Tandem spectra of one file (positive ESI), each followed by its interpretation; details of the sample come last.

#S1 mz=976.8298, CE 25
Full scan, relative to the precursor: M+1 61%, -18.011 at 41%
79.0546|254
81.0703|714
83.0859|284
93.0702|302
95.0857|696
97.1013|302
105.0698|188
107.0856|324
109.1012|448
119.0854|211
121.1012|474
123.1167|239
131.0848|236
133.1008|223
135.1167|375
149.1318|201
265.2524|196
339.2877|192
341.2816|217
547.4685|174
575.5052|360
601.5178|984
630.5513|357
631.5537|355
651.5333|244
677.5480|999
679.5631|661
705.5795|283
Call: Ion formula C63H110NO6+; adduct and structure open. Likely class: Glycerolipids. (p = 0.99). Elutes at 17.2 min.
Peak formulas, by exact mass: 79.0546 C6H7+; 81.0703 C6H9+; 83.0859 C6H11+; 93.0702 C7H9+; 95.0857 C7H11+; 97.1013 C7H13+; 105.0698 C8H9+; 107.0856 C8H11+; 109.1012 C8H13+; 119.0854 C9H11+; 121.1012 C9H13+; 123.1167 C9H15+; 131.0848 C10H11+; 133.1008 C10H13+; 135.1167 C10H15+; 149.1318 C11H17+; 265.2524 C18H33O+; 575.5052 C37H67O4+; 601.5178 C39H69O4+; 631.5537 C40H73NO4+•; 651.5333 C43H71O4+

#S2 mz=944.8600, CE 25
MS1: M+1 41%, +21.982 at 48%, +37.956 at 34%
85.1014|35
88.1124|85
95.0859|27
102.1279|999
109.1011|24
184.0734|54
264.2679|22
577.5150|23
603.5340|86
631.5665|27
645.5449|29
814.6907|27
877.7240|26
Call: Ion formula probably C60H114NO6+. A better scan would help confirm this. (p = 0.79). Elutes at 17.2 min.
Peak formulas, by exact mass: 603.5340 C39H71O4+

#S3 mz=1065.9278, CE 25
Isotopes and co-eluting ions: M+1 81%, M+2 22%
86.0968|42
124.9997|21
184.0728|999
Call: [M+H]+ of C64H125N2O7P; a weak lead is CCCCCCCCC=CCCCCCCCCCCCCCC(=O)NC(COP(=O)(O)OCC[N+](C)(C)C)C(C=CCCCCCCCCCCCC)OC(=O)CCCCCCCCCCCCCCCCC or something close to it. (p = 0.51). Elutes at 17.2 min.
Peak formulas, by exact mass: 86.0968 C5H12N+; 184.0728 C5H15NO4P+

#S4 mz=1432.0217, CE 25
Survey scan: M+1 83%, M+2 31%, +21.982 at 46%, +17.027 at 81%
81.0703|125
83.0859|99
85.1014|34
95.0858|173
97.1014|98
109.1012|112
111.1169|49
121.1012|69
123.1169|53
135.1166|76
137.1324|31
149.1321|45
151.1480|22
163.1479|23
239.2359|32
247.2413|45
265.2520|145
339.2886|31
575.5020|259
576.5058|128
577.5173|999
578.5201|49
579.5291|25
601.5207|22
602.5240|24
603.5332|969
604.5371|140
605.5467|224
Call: Ion formula C79H149O17P2+; adduct and structure open. Much of the strong signal is not assigned to this ion. Elutes at 17.2 min.

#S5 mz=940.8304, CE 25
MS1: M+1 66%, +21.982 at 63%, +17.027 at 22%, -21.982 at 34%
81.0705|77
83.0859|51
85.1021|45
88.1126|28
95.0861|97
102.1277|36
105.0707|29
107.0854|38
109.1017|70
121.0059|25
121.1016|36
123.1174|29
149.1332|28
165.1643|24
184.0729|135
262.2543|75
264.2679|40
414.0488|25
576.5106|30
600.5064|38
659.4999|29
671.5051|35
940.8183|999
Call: Small ions: 165.1643 C12H21+, 123.1174 C9H15+, 121.1016 C9H13+, 109.1017 C8H13+, 107.0854 C8H11+, 102.1277 C6H16N+, 95.0861 C7H11+, 88.1126 C5H14N+, 83.0859 C6H11+. Elutes at 17.2 min.

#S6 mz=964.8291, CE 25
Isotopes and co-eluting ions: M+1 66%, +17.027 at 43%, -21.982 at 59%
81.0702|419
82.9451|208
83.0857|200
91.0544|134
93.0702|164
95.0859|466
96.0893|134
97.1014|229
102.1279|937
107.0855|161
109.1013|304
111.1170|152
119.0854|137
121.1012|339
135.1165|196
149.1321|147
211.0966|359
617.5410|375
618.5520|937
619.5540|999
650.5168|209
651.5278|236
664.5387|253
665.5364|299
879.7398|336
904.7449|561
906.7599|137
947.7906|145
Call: Ion formula probably C62H110NO6+. (p = 0.76). Elutes at 17.2 min.
Peak formulas, by exact mass: 81.0702 C6H9+; 83.0857 C6H11+; 91.0544 C7H7+; 93.0702 C7H9+; 95.0859 C7H11+; 97.1014 C7H13+; 107.0855 C8H11+; 109.1013 C8H13+; 111.1170 C8H15+; 119.0854 C9H11+; 121.1012 C9H13+; 135.1165 C10H15+; 149.1321 C11H17+; 211.0966 C11H15O4+; 619.5540 C39H73NO4+•; 650.5168 C42H68NO4+; 665.5364 C43H71NO4+•

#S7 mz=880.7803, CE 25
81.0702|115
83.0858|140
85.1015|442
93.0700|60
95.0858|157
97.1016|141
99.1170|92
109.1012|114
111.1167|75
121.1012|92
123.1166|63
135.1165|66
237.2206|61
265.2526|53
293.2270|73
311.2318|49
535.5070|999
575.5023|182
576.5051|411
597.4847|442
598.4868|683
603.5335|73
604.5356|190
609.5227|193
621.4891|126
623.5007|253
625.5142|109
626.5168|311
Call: Small ions: 135.1165 C10H15+, 123.1166 C9H15+, 121.1012 C9H13+, 111.1167 C8H15+, 109.1012 C8H13+, 99.1170 C7H15+, 97.1016 C7H13+, 95.0858 C7H11+, 93.0700 C7H9+, 85.1015 C6H13+, 83.0858 C6H11+, 81.0702 C6H9+. Elutes at 17.2 min.

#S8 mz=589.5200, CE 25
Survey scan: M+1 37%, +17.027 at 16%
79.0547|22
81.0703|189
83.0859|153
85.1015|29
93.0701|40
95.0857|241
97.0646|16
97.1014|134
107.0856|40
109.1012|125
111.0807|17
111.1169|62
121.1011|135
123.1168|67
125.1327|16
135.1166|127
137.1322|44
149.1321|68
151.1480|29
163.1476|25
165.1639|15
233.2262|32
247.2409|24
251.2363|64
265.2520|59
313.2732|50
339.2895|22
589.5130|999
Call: Small ions: 165.1639 C12H21+, 151.1480 C11H19+, 149.1321 C11H17+, 137.1322 C10H17+, 135.1166 C10H15+, 125.1327 C9H17+, 123.1168 C9H15+, 121.1011 C9H13+, 111.1169 C8H15+, 111.0807 C7H11O+, 109.1012 C8H13+, 107.0856 C8H11+, 97.1014 C7H13+, 97.0646 C6H9O+, 95.0857 C7H11+, 93.0701 C7H9+, 85.1015 C6H13+, 83.0859 C6H11+, 81.0703 C6H9+, 79.0547 C6H7+. Elutes at 17.2 min.

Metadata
Organism or sample type: Homo sapiens
Mass spectrometer: ABI Sciex 6600 TripleTOF
Study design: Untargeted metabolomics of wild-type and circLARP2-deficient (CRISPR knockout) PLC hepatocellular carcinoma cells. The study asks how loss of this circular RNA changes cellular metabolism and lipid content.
Genotype: circLARP2 knockout
Strain: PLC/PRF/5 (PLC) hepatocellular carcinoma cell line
Material: Cultured cells
Sample: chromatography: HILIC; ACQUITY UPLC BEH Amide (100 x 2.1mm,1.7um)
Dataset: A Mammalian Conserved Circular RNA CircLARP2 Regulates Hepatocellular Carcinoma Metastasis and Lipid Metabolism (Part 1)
